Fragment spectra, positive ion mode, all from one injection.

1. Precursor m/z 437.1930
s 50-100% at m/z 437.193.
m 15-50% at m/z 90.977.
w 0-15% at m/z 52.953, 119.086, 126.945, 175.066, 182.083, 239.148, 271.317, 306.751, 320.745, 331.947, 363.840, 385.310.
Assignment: Ion formula probably C24H30NaO6+. This scan alone may not settle the call. RT = 4.8 min

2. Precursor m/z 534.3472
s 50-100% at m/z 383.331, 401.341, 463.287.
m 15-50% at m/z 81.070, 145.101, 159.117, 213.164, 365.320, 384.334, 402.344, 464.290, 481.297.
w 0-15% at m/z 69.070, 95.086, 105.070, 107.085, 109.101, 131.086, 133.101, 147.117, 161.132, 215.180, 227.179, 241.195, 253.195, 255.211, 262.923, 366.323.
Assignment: Likely formula C27H48O7S ([M+NH4]+, ion C27H52NO7S+). RT = 4.6 min

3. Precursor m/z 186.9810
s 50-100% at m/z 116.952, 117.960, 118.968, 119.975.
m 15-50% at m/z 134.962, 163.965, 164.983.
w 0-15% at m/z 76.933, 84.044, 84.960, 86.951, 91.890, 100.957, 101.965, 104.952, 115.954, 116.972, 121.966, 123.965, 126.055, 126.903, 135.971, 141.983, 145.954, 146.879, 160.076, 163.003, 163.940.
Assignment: Likely inorganic or metal-containing ion. (p = 0.80). RT = 4.7 min

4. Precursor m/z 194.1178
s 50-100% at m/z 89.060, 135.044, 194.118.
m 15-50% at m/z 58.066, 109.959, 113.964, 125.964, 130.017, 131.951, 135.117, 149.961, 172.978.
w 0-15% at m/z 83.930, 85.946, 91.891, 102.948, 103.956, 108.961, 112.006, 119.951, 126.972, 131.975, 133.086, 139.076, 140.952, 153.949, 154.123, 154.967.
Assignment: Ion formula C11H16NO2+; adduct and structure open. This scan alone may not settle the call. RT = 4.7 min

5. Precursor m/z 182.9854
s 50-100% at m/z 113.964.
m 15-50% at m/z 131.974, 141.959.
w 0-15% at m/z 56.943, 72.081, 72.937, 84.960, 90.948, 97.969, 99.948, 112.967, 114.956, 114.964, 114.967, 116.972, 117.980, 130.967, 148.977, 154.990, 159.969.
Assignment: Likely inorganic or metal-containing ion. (p = 0.80). RT = 4.7 min

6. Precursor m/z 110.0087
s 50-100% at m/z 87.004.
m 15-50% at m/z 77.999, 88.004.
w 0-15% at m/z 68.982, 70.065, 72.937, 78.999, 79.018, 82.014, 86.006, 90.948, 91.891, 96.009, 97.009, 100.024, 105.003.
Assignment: Likely magnesium adduct ion: MgC3H4NO2+. (p = 0.94). RT = 4.9 min

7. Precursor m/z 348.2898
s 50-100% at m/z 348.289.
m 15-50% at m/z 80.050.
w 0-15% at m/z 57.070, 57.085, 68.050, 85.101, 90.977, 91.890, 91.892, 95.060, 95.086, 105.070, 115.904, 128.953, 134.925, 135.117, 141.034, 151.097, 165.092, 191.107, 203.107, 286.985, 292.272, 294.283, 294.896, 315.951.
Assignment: Ion formula C22H38NO2+; adduct and structure open. RT = 4.8 min

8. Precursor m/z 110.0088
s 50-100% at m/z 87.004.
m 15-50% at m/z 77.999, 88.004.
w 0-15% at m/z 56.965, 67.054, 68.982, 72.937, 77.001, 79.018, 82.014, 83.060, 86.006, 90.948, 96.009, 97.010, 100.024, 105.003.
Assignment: Likely magnesium adduct ion: MgC3H4NO2+. (p = 0.94). RT = 4.6 min

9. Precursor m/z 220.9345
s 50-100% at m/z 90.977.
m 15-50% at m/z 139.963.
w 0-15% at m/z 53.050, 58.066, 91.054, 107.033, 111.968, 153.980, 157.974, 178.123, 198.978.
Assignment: Likely inorganic or metal-containing ion. (p = 0.80). RT = 4.7 min

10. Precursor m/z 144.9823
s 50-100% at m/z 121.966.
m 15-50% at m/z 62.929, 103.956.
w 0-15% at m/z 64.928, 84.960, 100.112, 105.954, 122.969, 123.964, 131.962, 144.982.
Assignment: Likely inorganic or metal-containing ion. (p = 0.80). RT = 4.8 min

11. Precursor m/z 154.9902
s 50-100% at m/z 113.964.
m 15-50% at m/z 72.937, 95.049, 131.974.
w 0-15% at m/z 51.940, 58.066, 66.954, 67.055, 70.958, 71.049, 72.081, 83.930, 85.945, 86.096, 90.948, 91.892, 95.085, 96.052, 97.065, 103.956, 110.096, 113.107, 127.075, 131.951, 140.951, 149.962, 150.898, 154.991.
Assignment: Likely iron adduct ion: FeC4H7N2O+. (p = 0.96). RT = 4.9 min

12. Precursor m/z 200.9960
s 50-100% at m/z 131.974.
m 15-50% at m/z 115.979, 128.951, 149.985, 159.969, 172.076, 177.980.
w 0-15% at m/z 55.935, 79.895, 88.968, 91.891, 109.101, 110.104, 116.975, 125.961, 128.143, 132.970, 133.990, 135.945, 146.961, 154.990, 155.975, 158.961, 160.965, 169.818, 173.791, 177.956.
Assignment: Likely inorganic or metal-containing ion. (p = 0.80). RT = 4.7 min

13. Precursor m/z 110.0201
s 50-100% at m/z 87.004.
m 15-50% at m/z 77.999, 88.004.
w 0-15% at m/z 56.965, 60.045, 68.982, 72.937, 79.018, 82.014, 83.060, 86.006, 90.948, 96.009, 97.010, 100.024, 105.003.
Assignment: Likely magnesium adduct ion: MgC2H4N3O+. (p = 0.91). RT = 4.7 min

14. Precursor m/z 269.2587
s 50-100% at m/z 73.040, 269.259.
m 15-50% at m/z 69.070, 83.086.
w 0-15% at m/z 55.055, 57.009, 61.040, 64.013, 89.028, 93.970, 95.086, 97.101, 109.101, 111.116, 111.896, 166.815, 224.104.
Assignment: Likely formula C16H32N2O ([M+H]+, ion C16H33N2O+). (p = 0.78). RT = 4.6 min.
Annotated peaks: 55.055 C4H7+; 69.070 C5H9+; 73.040 C2H5N2O+; 83.086 C6H11+; 95.086 C7H11+; 97.101 C7H13+; 109.101 C8H13+; 111.116 C8H15+; 269.259 precursor

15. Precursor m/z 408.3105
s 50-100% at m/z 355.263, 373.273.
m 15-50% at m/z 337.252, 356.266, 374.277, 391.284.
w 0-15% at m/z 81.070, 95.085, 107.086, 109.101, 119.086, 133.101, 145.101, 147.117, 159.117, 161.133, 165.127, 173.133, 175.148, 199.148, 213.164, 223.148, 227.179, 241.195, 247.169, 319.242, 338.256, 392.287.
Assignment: Tentatively 7alpha-hydroxy-3-oxo-5beta-cholan-24-oate, CC(CCC(=O)O)C1CCC2C3C(O)CC4CC(=O)CCC4(C)C3CCC12C or a related isomer (C24H38O4, [M+NH4]+). Likely class: Steroids and steroid derivatives. (p = 0.67). RT = 4.6 min.
Annotated peaks: 81.070 C6H9+; 95.085 C7H11+; 107.086 C8H11+; 109.101 C8H13+; 145.101 C11H13+; 147.117 C11H15+; 159.117 C12H15+; 165.127 C11H17O+; 173.133 C13H17+; 199.148 C15H19+; 319.242 C24H31+ (loss of H11NO4); 337.252 C24H33O+ (loss of H9NO3); 355.263 C24H35O2+ (loss of 2 H2O + NH3); 373.273 C24H37O3+ (loss of H2O + NH3); 391.284 C24H39O4+ (loss of NH3)
Possible structures for C24H38O4 [M+NH4]+ (probability): Apocholic acid, CC(CCC(=O)O)C1CCC2=C3CCC4CC(O)CCC4(C)C3CC(O)C21C 0.30; 7alpha-hydroxy-3-oxo-5beta-cholan-24-oate, CC(CCC(=O)O)C1CCC2C3C(O)CC4CC(=O)CCC4(C)C3CCC12C 0.12; other 0.58

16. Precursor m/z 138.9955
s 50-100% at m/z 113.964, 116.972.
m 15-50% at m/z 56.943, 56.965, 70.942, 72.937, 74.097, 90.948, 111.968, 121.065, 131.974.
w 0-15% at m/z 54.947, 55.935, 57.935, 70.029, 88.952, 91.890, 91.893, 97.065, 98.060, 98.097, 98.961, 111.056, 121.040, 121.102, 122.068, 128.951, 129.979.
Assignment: Likely inorganic or metal-containing ion. (p = 0.80). RT = 4.9 min

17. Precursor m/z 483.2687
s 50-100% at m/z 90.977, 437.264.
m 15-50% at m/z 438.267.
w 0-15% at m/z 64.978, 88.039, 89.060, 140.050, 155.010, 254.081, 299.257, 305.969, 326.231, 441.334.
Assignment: Mass differences fit CH2O2 to 437.264. Low-mass fragments fit 140.050 C10H6N+, 89.060 C4H9O2+, 88.039 C3H6NO2+. Formula: undetermined. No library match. RT = 4.9 min

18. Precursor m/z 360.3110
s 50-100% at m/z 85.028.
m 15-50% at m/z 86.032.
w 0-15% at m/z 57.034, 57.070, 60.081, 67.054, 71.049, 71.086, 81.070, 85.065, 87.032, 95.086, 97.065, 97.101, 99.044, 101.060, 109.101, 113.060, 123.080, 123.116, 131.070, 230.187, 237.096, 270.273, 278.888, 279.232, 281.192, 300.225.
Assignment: Ion formula probably C20H42NO4+. (p = 0.67). RT = 4.6 min.
Annotated peaks: 60.081 C3H10N+; 71.086 C5H11+; 85.028 C4H5O2+; 97.065 C6H9O+; 99.044 C5H7O2+; 113.060 C6H9O2+

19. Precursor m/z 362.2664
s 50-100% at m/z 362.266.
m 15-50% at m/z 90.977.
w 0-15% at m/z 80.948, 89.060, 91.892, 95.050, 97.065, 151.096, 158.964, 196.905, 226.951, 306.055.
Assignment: Ion formula C20H37NNaO3+; adduct and structure open. This ion alone may not settle the call. RT = 4.8 min

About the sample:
Source: Homo sapiens
MS platform: Q Exactive
Study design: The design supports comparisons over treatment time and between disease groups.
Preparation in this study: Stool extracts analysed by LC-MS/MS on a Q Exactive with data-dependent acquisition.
Clinical group: Crohn's disease
Material: feces
Time: week 2
Project: Untargeted Metabolomics Samples UCSD
Repository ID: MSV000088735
